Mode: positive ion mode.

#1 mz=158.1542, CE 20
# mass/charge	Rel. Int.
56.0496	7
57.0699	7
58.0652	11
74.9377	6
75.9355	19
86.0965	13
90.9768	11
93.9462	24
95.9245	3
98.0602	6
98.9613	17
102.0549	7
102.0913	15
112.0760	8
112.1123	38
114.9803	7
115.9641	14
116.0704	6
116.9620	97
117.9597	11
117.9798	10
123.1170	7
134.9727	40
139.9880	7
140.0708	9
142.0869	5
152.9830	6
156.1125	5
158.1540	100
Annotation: Likely formula C9H19NO ([M+H]+, ion C9H20NO+).

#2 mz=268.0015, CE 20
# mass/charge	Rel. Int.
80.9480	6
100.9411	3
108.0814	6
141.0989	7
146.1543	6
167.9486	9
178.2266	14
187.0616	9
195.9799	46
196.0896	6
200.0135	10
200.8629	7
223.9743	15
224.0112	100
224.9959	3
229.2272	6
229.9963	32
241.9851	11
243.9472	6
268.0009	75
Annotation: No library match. No confident formula. Neutral losses: CO2 to 224.0112.

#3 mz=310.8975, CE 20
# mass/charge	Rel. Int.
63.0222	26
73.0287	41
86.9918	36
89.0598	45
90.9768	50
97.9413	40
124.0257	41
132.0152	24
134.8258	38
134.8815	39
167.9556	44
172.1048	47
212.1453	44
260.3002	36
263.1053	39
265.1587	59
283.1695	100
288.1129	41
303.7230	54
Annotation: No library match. No confident formula. Fragments with one fitting formula: 89.0598 C4H9O2+, 73.0287 C3H5O2+. Often a marker: 89.0598 (polyethylene glycol unit); isomers are possible.

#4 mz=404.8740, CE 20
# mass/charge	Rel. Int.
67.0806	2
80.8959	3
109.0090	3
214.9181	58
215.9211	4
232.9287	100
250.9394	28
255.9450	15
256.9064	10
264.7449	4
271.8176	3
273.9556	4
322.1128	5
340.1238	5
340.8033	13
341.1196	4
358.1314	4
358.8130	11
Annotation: Likely inorganic or metal-containing ion.

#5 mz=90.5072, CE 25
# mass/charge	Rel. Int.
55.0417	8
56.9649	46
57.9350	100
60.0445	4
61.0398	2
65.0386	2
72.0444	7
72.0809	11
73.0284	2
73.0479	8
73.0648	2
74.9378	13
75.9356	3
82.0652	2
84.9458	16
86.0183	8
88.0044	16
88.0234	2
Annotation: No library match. No confident formula.

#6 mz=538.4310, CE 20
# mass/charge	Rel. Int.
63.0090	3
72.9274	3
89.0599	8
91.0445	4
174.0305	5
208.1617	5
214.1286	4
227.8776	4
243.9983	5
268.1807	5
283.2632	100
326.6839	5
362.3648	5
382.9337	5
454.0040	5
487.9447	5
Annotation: Tentatively CCCCCCCCCCCCCCCC(=O)OCCOCCOCCOCCOCCOCCO or a related isomer (C28H56O8, [M+NH4]+). Class: Fatty Acyls. This scan alone may not settle the call.
Structure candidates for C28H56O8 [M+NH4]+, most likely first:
- CCCCCCCCCCCCCCCC(=O)OCCOCCOCCOCCOCCOCCO 58%
- something else 42%
Annotated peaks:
- m/z 283.2632 C18H35O2+

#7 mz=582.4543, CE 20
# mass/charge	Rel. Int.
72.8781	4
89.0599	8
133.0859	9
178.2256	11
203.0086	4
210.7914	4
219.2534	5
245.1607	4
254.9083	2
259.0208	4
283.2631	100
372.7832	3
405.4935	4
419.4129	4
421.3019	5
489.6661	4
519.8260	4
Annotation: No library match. No confident formula. Fragments with one fitting formula: 133.0859 C6H13O3+, 89.0599 C4H9O2+.

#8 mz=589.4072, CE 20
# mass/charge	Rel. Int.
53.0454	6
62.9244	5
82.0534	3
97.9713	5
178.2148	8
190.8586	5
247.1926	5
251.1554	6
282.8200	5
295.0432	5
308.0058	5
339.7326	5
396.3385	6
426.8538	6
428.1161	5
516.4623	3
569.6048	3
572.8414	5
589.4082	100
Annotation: Ion formula probably C30H62KO8+. This ion alone may not settle the call.

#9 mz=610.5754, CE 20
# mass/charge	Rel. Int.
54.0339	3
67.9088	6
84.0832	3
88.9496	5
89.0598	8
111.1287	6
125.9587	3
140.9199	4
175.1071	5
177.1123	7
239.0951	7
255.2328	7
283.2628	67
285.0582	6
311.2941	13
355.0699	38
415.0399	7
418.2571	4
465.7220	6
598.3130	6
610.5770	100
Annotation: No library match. No confident formula. Fragments with one fitting formula: 89.0598 C4H9O2+, 54.0339 C3H4N+.

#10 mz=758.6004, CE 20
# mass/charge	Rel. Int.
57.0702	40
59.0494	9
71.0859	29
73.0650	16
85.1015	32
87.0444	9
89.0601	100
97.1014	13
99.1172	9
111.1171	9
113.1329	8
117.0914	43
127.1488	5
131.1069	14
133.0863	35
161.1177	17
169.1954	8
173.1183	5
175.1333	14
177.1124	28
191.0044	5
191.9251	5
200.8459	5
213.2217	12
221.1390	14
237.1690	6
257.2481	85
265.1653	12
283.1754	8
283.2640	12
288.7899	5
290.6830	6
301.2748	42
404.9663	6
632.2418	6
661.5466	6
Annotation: Tentatively CCCCCCCCCCCCCCCCCOCCOCCOCCOCCOCCOCCOCCOCCOCCOCCOCCO or a related isomer (C39H80O12, [M+NH4]+). Class: Organooxygen compounds.
Annotated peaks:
- m/z 57.0702 C4H9+
- m/z 59.0494 C3H7O+
- m/z 71.0859 C5H11+
- m/z 73.0650 C4H9O+
- m/z 85.1015 C6H13+
- m/z 87.0444 C4H7O2+
- m/z 89.0601 C4H9O2+
- m/z 97.1014 C7H13+
- m/z 99.1172 C7H15+
- m/z 111.1171 C8H15+
- m/z 113.1329 C8H17+
- m/z 117.0914 C6H13O2+
- m/z 127.1488 C9H19+
- m/z 131.1069 C7H15O2+
- m/z 133.0863 C6H13O3+
- m/z 161.1177 C8H17O3+
- m/z 169.1954 C12H25+
- m/z 173.1183 C9H17O3+
- m/z 175.1333 C9H19O3+
- m/z 177.1124 C8H17O4+
- m/z 191.0044 C2H7O10+
- m/z 213.2217 C14H29O+
- m/z 221.1390 C10H21O5+
- m/z 257.2481 C16H33O2+
- m/z 265.1653 C12H25O6+
- m/z 283.1754 C12H27O7+
- m/z 283.2640 C18H35O2+
- m/z 301.2748 C18H37O3+

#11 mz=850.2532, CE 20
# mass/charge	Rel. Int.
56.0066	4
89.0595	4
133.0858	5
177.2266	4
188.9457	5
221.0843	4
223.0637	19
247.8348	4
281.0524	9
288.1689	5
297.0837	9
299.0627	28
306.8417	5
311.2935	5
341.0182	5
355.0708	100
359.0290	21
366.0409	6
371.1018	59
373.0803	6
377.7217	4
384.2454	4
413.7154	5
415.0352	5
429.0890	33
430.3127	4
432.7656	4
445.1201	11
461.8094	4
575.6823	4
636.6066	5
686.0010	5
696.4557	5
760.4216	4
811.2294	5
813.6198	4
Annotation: Likely siloxane background ion.

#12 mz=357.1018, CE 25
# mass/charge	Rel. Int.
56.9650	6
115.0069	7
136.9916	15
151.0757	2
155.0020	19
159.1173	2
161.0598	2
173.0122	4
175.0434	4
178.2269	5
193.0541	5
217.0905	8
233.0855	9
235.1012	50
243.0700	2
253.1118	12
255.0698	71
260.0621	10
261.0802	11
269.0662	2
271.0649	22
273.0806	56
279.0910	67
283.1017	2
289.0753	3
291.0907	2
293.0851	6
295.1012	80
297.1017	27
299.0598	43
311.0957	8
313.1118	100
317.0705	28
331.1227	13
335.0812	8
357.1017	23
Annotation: Reads as calcium adduct ion (CaC18H21O5+).

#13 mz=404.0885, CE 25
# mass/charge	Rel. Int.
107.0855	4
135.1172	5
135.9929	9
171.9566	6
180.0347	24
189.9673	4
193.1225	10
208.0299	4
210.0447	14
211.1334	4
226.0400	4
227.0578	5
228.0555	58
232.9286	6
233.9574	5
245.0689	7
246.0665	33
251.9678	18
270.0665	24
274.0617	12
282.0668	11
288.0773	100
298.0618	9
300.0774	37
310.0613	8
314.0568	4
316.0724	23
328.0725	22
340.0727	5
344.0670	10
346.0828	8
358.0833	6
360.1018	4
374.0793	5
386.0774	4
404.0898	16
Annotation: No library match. No confident formula. Neutral losses: C6H8O6 to 228.0555. Fragments with one fitting formula: 135.1172 C10H15+.

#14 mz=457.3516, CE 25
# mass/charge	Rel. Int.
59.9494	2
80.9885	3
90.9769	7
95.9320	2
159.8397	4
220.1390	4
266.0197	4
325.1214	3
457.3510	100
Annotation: Ion formula C24H50NaO6+; adduct and structure open. This ion alone may not settle the call.

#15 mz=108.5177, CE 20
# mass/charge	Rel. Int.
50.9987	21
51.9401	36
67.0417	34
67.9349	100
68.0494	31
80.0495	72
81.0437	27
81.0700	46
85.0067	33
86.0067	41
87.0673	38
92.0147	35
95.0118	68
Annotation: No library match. No confident formula.

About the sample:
Study organism: Homo sapiens
Study: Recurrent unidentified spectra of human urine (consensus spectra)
